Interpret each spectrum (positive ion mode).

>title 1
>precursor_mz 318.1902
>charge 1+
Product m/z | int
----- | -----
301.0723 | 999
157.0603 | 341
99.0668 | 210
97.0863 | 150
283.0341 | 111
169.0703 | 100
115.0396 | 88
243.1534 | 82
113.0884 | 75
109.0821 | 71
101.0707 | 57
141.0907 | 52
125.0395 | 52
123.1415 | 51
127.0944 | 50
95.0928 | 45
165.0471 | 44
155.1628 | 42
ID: The ion is C15H28NO6+. This scan alone may not settle the call. Much of the strong signal is not assigned to this ion. tR 2.0 min.

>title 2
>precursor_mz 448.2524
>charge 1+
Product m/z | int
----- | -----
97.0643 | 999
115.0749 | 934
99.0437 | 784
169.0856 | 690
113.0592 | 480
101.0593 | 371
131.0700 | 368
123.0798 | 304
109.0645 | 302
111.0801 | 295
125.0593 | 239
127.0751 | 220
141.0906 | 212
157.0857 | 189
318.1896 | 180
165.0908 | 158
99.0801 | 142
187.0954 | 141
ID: Tentative composition C21H38NO9+. Estimated probability 0.59. tR 2.1 min.
Peaks: 97.0643: C6H9O+; 99.0437: C5H7O2+; 99.0801: C6H11O+; 101.0593: C5H9O2+; 109.0645: C7H9O+; 111.0801: C7H11O+; 113.0592: C6H9O2+; 115.0749: C6H11O2+; 123.0798: C8H11O+; 125.0593: C7H9O2+; 127.0751: C7H11O2+; 131.0700: C6H11O3+; 141.0906: C8H13O2+; 157.0857: C8H13O3+; 165.0908: C10H13O2+; 169.0856: C9H13O3+; 187.0954: C9H15O4+; 318.1896: C15H28NO6+

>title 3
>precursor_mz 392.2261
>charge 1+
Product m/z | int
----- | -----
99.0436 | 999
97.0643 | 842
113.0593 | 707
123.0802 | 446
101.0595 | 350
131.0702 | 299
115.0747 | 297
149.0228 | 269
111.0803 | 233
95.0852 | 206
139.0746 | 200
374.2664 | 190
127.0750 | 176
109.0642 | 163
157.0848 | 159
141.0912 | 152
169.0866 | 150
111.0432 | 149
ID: Tentative composition C18H34NO8+. Estimated probability 0.64. tR 2.1 min.
Peaks: 95.0852: C7H11+; 97.0643: C6H9O+; 99.0436: C5H7O2+; 101.0595: C5H9O2+; 109.0642: C7H9O+; 111.0432: C6H7O2+; 111.0803: C7H11O+; 113.0593: C6H9O2+; 115.0747: C6H11O2+; 123.0802: C8H11O+; 127.0750: C7H11O2+; 131.0702: C6H11O3+; 139.0746: C8H11O2+; 141.0912: C8H13O2+; 149.0228: C8H5O3+; 157.0848: C8H13O3+

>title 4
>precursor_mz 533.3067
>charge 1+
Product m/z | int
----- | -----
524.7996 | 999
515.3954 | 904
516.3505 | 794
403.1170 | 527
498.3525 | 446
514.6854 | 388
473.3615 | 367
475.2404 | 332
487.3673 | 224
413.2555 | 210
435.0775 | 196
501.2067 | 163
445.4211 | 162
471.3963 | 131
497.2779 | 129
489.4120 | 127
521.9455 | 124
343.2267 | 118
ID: Tentative composition C30H45O8+. This scan alone may not settle the call. Much of the strong signal is not assigned to this ion. tR 2.2 min.

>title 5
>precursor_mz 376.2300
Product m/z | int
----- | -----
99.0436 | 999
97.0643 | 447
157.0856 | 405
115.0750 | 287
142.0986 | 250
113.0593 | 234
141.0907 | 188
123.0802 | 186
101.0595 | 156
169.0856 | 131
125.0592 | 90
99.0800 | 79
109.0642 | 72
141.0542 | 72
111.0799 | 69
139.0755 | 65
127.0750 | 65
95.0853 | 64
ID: Tentative formulas, best first: C16H35NNaO7+ (score 0.76, explains 100%). The first would be C16H35NO7 as [M+Na]+. If C16H35NNaO7+: assigned ions: 169.0856 C9H13O3+, 157.0856 C8H13O3+, 141.0907 C8H13O2+, 141.0542 C7H9O3+, 139.0755 C8H11O2+, 127.0750 C7H11O2+, 125.0592 C7H9O2+, 123.0802 C8H11O+, 115.0750 C6H11O2+, 113.0593 C6H9O2+, 111.0799 C7H11O+, 109.0642 C7H9O+, 101.0595 C5H9O2+, 99.0800 C6H11O+, 99.0436 C5H7O2+, 97.0643 C6H9O+, 95.0853 C7H11+. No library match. tR 2.2 min.

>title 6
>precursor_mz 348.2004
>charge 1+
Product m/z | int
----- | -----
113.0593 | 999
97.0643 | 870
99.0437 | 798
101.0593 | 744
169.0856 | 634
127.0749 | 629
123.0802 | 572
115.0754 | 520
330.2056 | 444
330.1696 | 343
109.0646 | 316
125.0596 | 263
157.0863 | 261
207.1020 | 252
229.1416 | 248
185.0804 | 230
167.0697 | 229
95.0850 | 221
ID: Likely formula C16H26O7 ([M+NH4]+, ion C16H30NO7+). Estimated probability 0.78. tR 2.2 min.
Peaks: 95.0850: C7H11+; 97.0643: C6H9O+; 99.0437: C5H7O2+; 101.0593: C5H9O2+; 109.0646: C7H9O+; 113.0593: C6H9O2+; 115.0754: C6H11O2+; 123.0802: C8H11O+; 125.0596: C7H9O2+; 127.0749: C7H11O2+; 157.0863: C8H13O3+; 167.0697: C9H11O3+; 169.0856: C9H13O3+; 185.0804: C9H13O4+

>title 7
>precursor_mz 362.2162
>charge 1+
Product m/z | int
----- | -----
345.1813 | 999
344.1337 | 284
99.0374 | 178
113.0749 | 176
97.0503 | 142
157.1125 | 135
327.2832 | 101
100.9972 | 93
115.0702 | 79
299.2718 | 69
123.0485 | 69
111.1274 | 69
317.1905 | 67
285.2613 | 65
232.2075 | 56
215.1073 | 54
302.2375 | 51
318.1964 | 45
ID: The ion is C17H32NO7+. This scan alone may not settle the call. tR 2.2 min.

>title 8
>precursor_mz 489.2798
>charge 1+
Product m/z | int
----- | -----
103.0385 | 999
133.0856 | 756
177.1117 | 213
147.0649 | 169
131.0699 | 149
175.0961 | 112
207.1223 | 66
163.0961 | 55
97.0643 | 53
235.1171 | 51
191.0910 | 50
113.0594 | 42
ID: Fragments with one fitting formula: 147.0649 C6H11O4+, 133.0856 C6H13O3+, 131.0699 C6H11O3+, 103.0385 C4H7O3+, 97.0643 C6H9O+. Often a marker: 133.0856 (polyethylene glycol unit); isomers are possible. Tentative formulas, best first: C23H41N2O9+ (score 0.34, explains 97%). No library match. tR 2.3 min.

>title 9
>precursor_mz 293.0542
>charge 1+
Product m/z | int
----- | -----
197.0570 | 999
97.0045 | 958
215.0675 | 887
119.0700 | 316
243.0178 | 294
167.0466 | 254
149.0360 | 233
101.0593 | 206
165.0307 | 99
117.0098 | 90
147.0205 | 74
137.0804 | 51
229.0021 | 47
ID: Reads as inorganic or metal-containing ion. This scan alone may not settle the call. Estimated probability 0.78. tR 2.3 min.

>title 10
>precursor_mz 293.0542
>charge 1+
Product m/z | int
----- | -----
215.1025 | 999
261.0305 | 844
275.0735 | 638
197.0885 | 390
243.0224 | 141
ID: Reads as inorganic or metal-containing ion. This scan alone may not settle the call. Estimated probability 0.78. tR 2.3 min.

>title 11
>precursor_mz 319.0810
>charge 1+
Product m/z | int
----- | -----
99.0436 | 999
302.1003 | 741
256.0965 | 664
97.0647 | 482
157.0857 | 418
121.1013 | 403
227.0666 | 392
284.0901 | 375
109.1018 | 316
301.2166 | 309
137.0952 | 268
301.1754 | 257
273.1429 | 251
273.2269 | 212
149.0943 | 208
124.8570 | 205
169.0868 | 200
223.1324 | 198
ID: Fragments with one fitting formula: 99.0436 C5H7O2+, 97.0647 C6H9O+. No formula scored well. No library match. tR 2.4 min.

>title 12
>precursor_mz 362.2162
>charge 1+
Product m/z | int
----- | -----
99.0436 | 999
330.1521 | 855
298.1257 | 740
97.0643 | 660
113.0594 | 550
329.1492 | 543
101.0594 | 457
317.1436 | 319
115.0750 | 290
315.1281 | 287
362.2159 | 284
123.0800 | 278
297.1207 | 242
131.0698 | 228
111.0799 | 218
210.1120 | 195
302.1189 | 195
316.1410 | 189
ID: The ion is C17H32NO7+. This scan alone may not settle the call. Estimated probability 0.95. tR 2.4 min.
Peaks: 97.0643: C6H9O+; 99.0436: C5H7O2+; 101.0594: C5H9O2+; 111.0799: C7H11O+; 113.0594: C6H9O2+; 115.0750: C6H11O2+; 123.0800: C8H11O+; 131.0698: C6H11O3+; 362.2159: C17H32NO7+ (precursor)
Chance of each structure for C17H28O7 [M+NH4]+: [6-oxo-6-(2-prop-2-enoyloxyethoxy)hexyl] 6-hydroxyhexanoate, C=CC(=O)OCCOC(=O)CCCCCOC(=O)CCCCCO: 0.10; C=CC(=O)OCCCOC(C1COC(C)(C)O1)C1COC(C)(C)O1: 0.04; something else: 0.86

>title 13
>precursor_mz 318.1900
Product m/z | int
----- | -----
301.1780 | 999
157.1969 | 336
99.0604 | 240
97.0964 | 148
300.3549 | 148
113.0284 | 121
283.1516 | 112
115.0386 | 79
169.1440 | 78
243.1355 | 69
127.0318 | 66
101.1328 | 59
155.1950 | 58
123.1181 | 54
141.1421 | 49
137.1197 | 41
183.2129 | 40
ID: The ion is C15H28NO6+. This scan alone may not settle the call. Much of the strong signal is not assigned to this ion. tR 2.4 min.

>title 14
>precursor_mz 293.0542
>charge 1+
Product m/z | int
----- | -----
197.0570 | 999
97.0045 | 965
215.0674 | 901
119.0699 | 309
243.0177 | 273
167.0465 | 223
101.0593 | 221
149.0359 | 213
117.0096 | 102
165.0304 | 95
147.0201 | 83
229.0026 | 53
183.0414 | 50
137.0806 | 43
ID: Reads as inorganic or metal-containing ion. This scan alone may not settle the call. Estimated probability 0.78. tR 2.5 min.

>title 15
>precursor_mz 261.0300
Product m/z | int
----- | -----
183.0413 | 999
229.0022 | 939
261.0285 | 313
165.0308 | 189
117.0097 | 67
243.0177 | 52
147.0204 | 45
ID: Reads as metal adduct ion. Estimated probability 0.72. tR 2.5 min.

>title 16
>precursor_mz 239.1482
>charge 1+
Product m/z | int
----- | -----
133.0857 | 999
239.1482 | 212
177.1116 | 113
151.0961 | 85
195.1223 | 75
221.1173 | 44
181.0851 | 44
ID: [M+H]+ of C10H22O6, probably pentaethylene glycol, OCCOCCOCCOCCOCCO. Likely class: Organooxygen compounds. Estimated probability 0.89. tR 2.5 min.
Peaks: 133.0857: C6H13O3+ (piece *CCOCCOCCO); 151.0961: C6H15O4+ (piece *OCCOCCOCCO); 177.1116: C8H17O4+ (piece *CCOCCOCCOCCO); 195.1223: C8H19O5+; 239.1482: C10H23O6+ (precursor)
Chance of each structure for C10H22O6 [M+H]+: pentaethylene glycol, OCCOCCOCCOCCOCCO: 0.89; something else: 0.11

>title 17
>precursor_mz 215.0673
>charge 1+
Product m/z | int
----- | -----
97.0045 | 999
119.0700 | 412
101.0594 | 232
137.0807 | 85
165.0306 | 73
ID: Tentative composition C6H16O6P+. Likely class: Organic phosphonic acids and derivatives. Estimated probability 0.68. tR 2.5 min.
Peaks: 97.0045: CH6O3P+; 101.0594: C5H9O2+; 119.0700: C5H11O3+; 165.0306: C5H10O4P+

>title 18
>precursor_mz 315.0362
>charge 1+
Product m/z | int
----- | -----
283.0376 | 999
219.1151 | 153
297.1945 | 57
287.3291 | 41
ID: Reads as inorganic or metal-containing ion. This scan alone may not settle the call. Estimated probability 0.76. tR 2.6 min.

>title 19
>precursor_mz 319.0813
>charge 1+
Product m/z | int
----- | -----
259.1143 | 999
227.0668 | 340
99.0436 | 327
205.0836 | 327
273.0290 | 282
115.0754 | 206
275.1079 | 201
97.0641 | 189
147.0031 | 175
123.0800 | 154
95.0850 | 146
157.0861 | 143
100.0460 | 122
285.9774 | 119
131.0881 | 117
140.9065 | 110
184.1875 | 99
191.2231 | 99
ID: Fragments with one fitting formula: 123.0800 C8H11O+, 115.0754 C6H11O2+, 99.0436 C5H7O2+, 95.0850 C7H11+. No formula scored well. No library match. tR 2.6 min.

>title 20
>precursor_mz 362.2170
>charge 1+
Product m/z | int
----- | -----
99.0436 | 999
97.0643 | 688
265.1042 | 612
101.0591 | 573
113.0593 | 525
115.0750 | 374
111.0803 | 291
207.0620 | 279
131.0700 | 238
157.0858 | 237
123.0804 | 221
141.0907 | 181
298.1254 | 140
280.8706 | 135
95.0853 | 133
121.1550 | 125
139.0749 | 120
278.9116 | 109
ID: Likely formula C17H28O7 ([M+NH4]+, ion C17H32NO7+). Estimated probability 0.77. tR 2.6 min.
Peaks: 95.0853: C7H11+; 97.0643: C6H9O+; 99.0436: C5H7O2+; 101.0591: C5H9O2+; 111.0803: C7H11O+; 113.0593: C6H9O2+; 115.0750: C6H11O2+; 123.0804: C8H11O+; 131.0700: C6H11O3+; 139.0749: C8H11O2+; 141.0907: C8H13O2+; 157.0858: C8H13O3+

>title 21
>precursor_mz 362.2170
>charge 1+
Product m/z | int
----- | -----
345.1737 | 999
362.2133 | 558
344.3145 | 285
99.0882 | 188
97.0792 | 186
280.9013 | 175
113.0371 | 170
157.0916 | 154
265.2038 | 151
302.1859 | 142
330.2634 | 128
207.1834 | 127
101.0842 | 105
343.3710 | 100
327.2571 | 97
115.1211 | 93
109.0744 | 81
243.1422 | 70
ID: The ion is C17H32NO7+. This scan alone may not settle the call. tR 2.6 min.

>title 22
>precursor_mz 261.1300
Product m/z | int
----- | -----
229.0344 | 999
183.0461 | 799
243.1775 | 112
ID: Tentative composition C10H22NaO6+. This ion alone may not settle the call. Much of the strong signal is not assigned to this ion. tR 2.6 min.

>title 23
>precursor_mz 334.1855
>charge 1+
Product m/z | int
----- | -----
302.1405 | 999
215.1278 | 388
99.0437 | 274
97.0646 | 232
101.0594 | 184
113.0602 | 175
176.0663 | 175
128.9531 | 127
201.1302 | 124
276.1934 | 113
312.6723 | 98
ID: Fragments with one fitting formula: 113.0602 C6H9O2+, 101.0594 C5H9O2+, 99.0437 C5H7O2+, 97.0646 C6H9O+. No formula scored well. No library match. tR 2.7 min.

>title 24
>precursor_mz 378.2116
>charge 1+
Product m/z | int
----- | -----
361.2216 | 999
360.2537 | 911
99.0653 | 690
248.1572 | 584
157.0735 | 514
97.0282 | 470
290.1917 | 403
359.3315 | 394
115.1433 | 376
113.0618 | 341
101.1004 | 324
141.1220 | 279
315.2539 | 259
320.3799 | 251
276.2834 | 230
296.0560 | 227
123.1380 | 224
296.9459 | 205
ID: Tentative composition C17H32NO8+. This ion alone may not settle the call. tR 2.7 min.

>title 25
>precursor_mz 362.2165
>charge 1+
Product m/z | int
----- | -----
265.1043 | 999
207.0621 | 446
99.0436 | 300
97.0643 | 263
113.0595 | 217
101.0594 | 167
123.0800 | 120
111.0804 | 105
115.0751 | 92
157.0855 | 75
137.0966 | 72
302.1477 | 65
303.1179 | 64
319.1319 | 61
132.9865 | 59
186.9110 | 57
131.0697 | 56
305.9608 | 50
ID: The ion is C17H32NO7+. This scan alone may not settle the call. tR 2.8 min.

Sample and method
Organism: Homo sapiens
Instrument: LTQ Velos ETD
Study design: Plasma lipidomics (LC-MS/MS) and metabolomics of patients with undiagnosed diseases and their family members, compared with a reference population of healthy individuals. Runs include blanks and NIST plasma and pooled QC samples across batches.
Method: LC-MS/MS lipidomics, positive mode
Material: blood plasma
Dataset: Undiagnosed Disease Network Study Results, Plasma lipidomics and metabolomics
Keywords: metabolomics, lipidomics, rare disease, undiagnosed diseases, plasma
